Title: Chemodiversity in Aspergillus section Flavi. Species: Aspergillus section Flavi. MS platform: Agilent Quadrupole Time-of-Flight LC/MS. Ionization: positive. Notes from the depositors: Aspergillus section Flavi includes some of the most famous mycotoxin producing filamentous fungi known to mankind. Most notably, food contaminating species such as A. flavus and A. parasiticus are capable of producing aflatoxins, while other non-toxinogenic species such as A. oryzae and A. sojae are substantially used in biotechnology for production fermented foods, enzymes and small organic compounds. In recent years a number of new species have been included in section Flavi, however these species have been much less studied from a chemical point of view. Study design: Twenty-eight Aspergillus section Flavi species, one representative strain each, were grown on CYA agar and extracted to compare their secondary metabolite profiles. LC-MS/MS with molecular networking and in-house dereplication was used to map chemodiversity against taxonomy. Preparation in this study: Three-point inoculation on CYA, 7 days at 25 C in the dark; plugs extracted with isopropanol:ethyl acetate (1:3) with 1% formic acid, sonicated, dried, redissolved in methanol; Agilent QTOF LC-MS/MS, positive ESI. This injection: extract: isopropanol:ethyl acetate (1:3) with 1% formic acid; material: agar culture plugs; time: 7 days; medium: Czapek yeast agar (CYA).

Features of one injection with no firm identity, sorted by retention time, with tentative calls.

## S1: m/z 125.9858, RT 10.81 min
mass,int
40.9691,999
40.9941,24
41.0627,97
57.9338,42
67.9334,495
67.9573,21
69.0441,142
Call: Reads as inorganic or metal-containing ion. Estimated probability 0.80.

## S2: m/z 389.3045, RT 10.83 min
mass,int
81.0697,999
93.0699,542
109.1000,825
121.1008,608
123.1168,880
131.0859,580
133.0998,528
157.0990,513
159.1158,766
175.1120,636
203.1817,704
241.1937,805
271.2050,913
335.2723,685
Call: C25H41O3+; most likely C25H40O3 as [M+H]+. No structure assigned. Estimated probability 0.82.
Chance of each structure for C25H40O3 [M+H]+: CC(C)=CC=CC(C)C1CCC2(C)CC3(O)C(C)CC(O)C3C(CO)=CCC12 (0.06); 16,17-dihydroophiobolin H, CC(C)=CCCC(C)C1CCC2(C)CC3C4C(=CCC12)COC4(O)CC3(C)O (0.04); not listed (0.90)
Peak formulas, by exact mass: 335.2723 C25H35+ (loss of 3 H2O); 271.2050 C19H27O+; 241.1937 C18H25+; 175.1120 C12H15O+; 159.1158 C12H15+; 131.0859 C10H11+; 123.1168 C9H15+; 121.1008 C9H13+; 109.1000 C8H13+; 93.0699 C7H9+; 81.0697 C6H9+

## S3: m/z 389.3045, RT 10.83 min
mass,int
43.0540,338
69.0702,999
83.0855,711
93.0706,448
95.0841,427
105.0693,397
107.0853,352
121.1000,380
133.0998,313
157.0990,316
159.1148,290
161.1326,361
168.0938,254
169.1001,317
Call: C25H41O3+; most likely C25H40O3 as [M+H]+. No structure assigned. Estimated probability 0.82.
Peak formulas, by exact mass: 169.1001 C13H13+; 168.0938 C13H12+•; 161.1326 C12H17+; 121.1000 C9H13+; 107.0853 C8H11+; 105.0693 C8H9+; 93.0706 C7H9+; 83.0855 C6H11+; 69.0702 C5H9+; 43.0540 C3H7+

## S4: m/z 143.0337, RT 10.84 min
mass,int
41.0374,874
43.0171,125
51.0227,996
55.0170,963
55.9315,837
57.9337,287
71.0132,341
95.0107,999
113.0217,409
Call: C6H7O4+; most likely C6H6O4 as [M+H]+. No structure assigned.

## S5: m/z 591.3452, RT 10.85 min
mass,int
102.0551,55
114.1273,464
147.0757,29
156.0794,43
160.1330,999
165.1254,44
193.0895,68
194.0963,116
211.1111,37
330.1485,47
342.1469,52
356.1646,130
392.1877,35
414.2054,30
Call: Low-mass fragments fit 160.1330 C8H18NO2+, 114.1273 C7H16N+, 102.0551 C4H8NO2+. Candidate ion formulas, none certain: C32H51N2O6S+ 0.19. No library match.

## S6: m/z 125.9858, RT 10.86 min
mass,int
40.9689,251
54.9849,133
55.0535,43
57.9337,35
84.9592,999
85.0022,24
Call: Reads as inorganic or metal-containing ion. Estimated probability 0.80.

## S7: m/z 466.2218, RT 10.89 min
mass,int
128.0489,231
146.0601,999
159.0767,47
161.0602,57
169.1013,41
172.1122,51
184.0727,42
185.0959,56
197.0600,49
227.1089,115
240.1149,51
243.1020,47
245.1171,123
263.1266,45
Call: Ion formula probably C27H32NO6+. Estimated probability 0.73.
Peak formulas, by exact mass: 263.1266 C15H19O4+; 245.1171 C15H17O3+; 243.1020 C15H15O3+; 197.0600 C13H9O2+; 185.0959 C13H13O+; 172.1122 C12H14N+; 169.1013 C13H13+; 161.0602 C10H9O2+; 146.0601 C9H8NO+; 128.0489 C9H6N+

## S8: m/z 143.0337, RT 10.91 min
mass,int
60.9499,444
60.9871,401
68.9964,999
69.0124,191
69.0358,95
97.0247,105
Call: Composition C6H7O4+; not identified further.

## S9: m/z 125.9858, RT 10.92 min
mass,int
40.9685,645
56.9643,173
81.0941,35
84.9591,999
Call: Reads as inorganic or metal-containing ion. Estimated probability 0.80.

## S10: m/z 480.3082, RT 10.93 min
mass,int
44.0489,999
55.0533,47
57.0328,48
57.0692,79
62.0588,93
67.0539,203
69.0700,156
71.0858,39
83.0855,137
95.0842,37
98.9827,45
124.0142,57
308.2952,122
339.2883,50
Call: A weak lead: LPE 18:1, C23H46NO7P, [M+H]+. Estimated probability 0.60.
Peak formulas, by exact mass: 339.2883 C21H39O3+; 308.2952 C20H38NO+; 83.0855 C6H11+; 69.0700 C5H9+; 67.0539 C5H7+; 57.0692 C4H9+; 57.0328 C3H5O+; 55.0533 C4H7+; 44.0489 C2H6N+

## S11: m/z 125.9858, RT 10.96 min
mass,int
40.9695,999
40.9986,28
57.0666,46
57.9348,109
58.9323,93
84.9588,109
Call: Reads as inorganic or metal-containing ion. Estimated probability 0.80.

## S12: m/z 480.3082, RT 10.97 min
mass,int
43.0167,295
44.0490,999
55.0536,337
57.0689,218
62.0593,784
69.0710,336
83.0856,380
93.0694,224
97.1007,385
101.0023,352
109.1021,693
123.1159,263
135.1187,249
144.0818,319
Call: C23H47NO7P+; most likely C23H46NO7P as [M+H]+. No structure assigned. Estimated probability 0.84.
Peak formulas, by exact mass: 123.1159 C9H15+; 97.1007 C7H13+; 93.0694 C7H9+; 83.0856 C6H11+; 62.0593 C2H8NO+; 57.0689 C4H9+; 55.0536 C4H7+; 44.0490 C2H6N+

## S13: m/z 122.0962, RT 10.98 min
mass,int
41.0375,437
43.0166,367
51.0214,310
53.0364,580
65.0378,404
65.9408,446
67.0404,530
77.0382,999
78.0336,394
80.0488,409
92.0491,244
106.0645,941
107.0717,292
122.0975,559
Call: Composition C8H12N+; not identified further. A better scan would help confirm this. Estimated probability 0.98.
Peak formulas, by exact mass: 122.0975 precursor; 106.0645 C7H8N+ (loss of CH4); 92.0491 C6H6N+ (loss of C2H6); 80.0488 C5H6N+ (loss of C3H6); 78.0336 C5H4N+ (loss of C3H8); 77.0382 C6H5+ (loss of C2H7N); 65.0378 C5H5+ (loss of C3H7N)

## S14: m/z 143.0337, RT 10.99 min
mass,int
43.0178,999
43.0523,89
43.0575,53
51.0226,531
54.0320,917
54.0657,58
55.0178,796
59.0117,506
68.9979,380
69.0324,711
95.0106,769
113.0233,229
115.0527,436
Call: C6H7O4+; most likely C6H6O4 as [M+H]+. No structure assigned. Estimated probability 0.88.
Chance of each structure for C6H6O4 [M+H]+: O=c1cc(O)oc(CO)c1 (0.10); O=c1ccoc(CO)c1O (0.04); not listed (0.86)
Peak formulas, by exact mass: 113.0233 C5H5O3+ (loss of CH2O); 69.0324 C4H5O+ (loss of C2H2O3); 68.9979 C3HO2+ (loss of C3H6O2); 59.0117 C2H3O2+ (loss of C4H4O2); 55.0178 C3H3O+ (loss of C3H4O3); 51.0226 C4H3+ (loss of C2H4O4); 43.0178 C2H3O+

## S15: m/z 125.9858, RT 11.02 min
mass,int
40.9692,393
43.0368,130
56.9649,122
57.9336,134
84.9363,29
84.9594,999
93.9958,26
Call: Reads as inorganic or metal-containing ion. A better scan would help confirm this. Estimated probability 0.78.
